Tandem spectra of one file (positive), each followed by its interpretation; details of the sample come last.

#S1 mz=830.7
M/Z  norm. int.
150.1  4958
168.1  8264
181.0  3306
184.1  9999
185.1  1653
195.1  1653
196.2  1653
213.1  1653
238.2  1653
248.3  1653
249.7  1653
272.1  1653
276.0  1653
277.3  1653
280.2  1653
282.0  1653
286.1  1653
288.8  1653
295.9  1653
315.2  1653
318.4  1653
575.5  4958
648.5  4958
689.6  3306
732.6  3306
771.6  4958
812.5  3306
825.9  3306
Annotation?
Tentatively the lipid PC 39:1 (C47H92NO8P, [M+H]+). RT = 99 s

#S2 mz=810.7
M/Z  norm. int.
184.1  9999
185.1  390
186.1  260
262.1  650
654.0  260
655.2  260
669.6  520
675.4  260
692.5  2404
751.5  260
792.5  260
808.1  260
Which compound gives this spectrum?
Best ion formula, uncertain: C48H92NO8+. RT = 107 s

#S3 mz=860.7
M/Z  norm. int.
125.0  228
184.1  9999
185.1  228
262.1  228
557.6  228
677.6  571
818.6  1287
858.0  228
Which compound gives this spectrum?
Best ion formula, uncertain: C49H99NO8P+. RT = 123 s

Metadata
Instrument: ABI Sciex 6600 TripleTOF
Study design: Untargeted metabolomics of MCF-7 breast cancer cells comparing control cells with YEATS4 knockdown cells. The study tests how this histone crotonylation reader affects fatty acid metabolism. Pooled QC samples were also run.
Sample: run type: pooled QC; chromatography: Reversed phase; ACQUITY UPLC BEH Amide (100 x 2.1mm,1.7um); sample source: MCF-7 cell; material: Breast cancer cells; treatment: quality control
Title: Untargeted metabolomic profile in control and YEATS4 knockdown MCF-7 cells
